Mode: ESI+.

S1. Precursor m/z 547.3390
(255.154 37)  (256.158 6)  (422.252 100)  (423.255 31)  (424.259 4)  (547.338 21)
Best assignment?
Ranked ion formulas (unconfirmed): C30H47N2O7+ 0.11. It comes off at 5.1 min.

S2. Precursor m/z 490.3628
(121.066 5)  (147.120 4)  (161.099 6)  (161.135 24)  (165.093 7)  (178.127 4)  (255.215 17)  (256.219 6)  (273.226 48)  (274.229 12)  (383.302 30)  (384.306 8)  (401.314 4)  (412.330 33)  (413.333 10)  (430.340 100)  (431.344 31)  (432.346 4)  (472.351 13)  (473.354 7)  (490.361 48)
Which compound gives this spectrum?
Neutral losses: H2O to 472.351, C2H4O2 to 430.340. It comes off at 4.7 min.

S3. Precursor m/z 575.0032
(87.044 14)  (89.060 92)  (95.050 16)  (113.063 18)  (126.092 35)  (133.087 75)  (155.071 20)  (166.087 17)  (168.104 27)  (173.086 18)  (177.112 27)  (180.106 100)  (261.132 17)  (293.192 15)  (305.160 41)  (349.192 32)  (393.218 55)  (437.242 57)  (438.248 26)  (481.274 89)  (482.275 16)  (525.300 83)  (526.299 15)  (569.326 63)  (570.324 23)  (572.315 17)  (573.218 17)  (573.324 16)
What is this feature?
By mass alone: 126.092 C7H12NO+, 89.060 C4H9O2+, 87.044 C4H7O2+. It comes off at 4.2 min.

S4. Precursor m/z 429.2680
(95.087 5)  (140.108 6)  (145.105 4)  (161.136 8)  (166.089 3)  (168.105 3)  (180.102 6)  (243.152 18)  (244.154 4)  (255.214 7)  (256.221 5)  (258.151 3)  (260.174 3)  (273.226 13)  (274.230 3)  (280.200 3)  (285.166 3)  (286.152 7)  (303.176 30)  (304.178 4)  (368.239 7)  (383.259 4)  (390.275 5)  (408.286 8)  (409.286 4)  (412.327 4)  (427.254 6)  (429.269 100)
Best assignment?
By mass alone: 140.108 C8H14NO+. Ranked ion formulas (unconfirmed): C24H37N4OS+ 0.22. It comes off at 4.9 min.

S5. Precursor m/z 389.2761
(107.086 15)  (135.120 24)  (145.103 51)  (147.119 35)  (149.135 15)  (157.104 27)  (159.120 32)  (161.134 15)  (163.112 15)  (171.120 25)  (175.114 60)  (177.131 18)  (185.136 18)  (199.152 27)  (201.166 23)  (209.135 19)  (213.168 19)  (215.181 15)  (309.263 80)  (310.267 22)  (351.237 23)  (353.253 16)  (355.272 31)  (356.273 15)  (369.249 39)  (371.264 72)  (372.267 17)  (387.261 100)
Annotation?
Neutral losses: H2O to 371.264, 2 H2O to 353.253. By mass alone: 107.086 C8H11+. It comes off at 5.1 min.

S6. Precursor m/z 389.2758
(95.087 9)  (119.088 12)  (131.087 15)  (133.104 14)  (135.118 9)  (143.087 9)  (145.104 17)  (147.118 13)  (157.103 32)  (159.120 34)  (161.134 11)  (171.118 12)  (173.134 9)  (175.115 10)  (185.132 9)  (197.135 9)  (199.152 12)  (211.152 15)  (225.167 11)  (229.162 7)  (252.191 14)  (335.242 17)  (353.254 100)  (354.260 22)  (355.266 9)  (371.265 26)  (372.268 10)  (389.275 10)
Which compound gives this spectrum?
Neutral losses: H2O to 371.265, 2 H2O to 353.254, 3 H2O to 335.242. By mass alone: 135.118 C10H15+. It comes off at 4.7 min.

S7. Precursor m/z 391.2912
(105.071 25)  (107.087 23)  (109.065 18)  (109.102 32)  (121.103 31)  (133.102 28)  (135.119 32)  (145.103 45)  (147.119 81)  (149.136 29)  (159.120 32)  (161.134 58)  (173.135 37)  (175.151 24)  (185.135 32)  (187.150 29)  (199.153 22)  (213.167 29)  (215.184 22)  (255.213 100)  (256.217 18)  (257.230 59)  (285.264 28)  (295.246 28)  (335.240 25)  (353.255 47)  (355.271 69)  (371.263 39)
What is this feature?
Neutral losses: 2 H2O to 355.271. By mass alone: 109.102 C8H13+. It comes off at 5.3 min.

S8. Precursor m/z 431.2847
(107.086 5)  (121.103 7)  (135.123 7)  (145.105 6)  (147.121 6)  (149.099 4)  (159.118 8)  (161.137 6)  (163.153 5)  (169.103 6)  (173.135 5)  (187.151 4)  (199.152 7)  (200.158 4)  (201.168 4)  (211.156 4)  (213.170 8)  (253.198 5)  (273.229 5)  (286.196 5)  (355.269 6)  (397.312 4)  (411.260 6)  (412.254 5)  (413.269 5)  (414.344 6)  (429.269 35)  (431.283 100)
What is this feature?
By mass alone: 159.118 C12H15+, 107.086 C8H11+. It comes off at 5.1 min.

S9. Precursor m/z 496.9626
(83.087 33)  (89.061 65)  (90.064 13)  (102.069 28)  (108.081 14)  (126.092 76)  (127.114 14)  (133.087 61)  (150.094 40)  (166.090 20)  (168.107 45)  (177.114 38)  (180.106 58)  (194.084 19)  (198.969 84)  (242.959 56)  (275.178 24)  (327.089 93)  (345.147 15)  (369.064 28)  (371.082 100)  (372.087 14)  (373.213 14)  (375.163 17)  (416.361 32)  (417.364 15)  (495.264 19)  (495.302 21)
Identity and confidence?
By mass alone: 126.092 C7H12NO+, 108.081 C7H10N+, 83.087 C6H11+. It comes off at 4.3 min.

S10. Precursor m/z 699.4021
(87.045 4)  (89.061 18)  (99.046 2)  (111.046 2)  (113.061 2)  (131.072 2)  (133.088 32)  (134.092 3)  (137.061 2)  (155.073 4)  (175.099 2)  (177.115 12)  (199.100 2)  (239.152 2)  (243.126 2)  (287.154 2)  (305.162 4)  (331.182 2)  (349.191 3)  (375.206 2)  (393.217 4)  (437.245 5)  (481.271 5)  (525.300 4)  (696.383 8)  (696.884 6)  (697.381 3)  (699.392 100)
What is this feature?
By mass alone: 89.061 C4H9O2+, 87.045 C4H7O2+. It comes off at 4.0 min.

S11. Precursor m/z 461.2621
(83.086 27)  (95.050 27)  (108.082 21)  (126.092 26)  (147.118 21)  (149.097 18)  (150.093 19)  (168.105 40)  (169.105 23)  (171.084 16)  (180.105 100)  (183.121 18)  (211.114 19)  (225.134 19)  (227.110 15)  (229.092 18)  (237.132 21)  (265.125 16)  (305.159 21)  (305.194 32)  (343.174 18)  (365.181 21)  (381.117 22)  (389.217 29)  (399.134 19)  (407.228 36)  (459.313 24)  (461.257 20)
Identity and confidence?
Neutral losses: 3 H2O to 407.228. By mass alone: 126.092 C7H12NO+, 83.086 C6H11+. It comes off at 4.7 min.

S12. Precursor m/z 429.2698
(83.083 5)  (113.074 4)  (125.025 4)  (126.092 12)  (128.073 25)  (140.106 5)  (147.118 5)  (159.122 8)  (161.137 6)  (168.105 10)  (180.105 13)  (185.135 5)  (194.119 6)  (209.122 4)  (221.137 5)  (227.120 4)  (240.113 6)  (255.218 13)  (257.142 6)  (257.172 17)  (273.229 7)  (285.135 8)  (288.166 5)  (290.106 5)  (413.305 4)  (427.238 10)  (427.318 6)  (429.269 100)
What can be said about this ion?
By mass alone: 147.118 C11H15+. It comes off at 4.3 min.

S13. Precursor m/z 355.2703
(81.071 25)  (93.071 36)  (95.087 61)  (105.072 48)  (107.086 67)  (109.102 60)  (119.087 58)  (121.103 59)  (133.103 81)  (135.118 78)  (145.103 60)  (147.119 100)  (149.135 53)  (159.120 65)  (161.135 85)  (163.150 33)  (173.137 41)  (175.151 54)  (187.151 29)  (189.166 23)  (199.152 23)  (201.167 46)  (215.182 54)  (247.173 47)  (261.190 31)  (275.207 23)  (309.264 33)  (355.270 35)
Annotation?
Neutral losses: CH2O2 to 309.264. By mass alone: 109.102 C8H13+, 107.086 C8H11+, 95.087 C7H11+, 81.071 C6H9+. It comes off at 5.4 min.

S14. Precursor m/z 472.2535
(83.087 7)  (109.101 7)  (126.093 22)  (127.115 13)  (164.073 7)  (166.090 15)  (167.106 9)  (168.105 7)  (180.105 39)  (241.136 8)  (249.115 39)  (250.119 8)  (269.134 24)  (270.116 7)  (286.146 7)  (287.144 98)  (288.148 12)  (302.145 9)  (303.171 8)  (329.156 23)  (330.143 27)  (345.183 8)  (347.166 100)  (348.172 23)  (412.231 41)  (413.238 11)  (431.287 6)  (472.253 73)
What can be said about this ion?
Neutral losses: C2H4O2 to 412.231. By mass alone: 109.101 C8H13+. It comes off at 4.4 min.

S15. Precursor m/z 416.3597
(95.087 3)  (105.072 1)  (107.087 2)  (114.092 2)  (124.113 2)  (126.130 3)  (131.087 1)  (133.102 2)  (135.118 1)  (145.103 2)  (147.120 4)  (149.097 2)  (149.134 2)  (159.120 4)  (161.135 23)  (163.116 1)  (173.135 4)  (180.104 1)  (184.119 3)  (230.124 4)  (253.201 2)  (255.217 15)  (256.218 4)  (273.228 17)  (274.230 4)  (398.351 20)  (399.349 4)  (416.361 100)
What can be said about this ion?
Neutral losses: H2O to 398.351. By mass alone: 149.097 C10H13O+, 133.102 C10H13+, 124.113 C8H14N+, 114.092 C6H12NO+. It comes off at 5.0 min.

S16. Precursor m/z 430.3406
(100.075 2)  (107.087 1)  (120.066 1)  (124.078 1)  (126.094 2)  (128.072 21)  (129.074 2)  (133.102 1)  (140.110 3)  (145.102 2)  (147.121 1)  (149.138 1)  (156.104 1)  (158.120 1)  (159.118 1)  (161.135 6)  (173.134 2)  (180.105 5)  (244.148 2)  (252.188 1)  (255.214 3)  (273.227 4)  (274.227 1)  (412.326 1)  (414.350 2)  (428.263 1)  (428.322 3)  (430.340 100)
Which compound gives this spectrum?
By mass alone: 159.118 C12H15+, 145.102 C11H13+, 133.102 C10H13+, 107.087 C8H11+. It comes off at 4.2 min.

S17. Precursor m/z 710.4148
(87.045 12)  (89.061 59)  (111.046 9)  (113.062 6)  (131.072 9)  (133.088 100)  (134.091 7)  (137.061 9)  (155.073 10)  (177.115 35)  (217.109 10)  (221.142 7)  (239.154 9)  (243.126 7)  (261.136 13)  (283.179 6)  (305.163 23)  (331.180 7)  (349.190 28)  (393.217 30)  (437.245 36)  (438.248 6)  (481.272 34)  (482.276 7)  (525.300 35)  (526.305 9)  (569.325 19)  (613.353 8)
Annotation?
By mass alone: 89.061 C4H9O2+, 87.045 C4H7O2+. It comes off at 4.0 min.

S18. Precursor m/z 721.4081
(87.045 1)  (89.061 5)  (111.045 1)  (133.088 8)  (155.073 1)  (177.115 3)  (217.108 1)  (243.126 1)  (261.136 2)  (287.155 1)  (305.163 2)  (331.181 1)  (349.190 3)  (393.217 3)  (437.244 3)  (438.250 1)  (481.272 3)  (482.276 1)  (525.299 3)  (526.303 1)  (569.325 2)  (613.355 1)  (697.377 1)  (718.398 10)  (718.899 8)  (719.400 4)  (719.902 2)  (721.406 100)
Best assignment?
By mass alone: 111.045 C6H7O2+, 89.061 C4H9O2+, 87.045 C4H7O2+. It comes off at 4.0 min.

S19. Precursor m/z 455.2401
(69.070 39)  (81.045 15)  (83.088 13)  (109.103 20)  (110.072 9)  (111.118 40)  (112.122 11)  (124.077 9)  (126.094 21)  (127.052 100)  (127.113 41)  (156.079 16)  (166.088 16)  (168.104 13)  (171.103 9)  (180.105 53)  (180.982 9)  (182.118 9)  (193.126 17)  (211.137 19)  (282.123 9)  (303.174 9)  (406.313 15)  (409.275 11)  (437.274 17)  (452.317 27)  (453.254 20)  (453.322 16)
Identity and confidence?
By mass alone: 111.118 C8H15+, 81.045 C4H5N2+, 69.070 C5H9+. It comes off at 4.3 min.

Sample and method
Species: Homo sapiens
Acquired on: maXis
Preparation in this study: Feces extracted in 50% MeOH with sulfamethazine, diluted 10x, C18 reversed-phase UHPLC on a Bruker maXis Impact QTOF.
Extract: 50% methanol
Clinical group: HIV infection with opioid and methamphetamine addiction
Material: feces
Treatment: no buffer
Method: C18 RP-UHPLC, Bruker maXis Impact
Title: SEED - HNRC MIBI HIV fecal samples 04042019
Keywords: CMI, SEED, HIV, fecal, Human
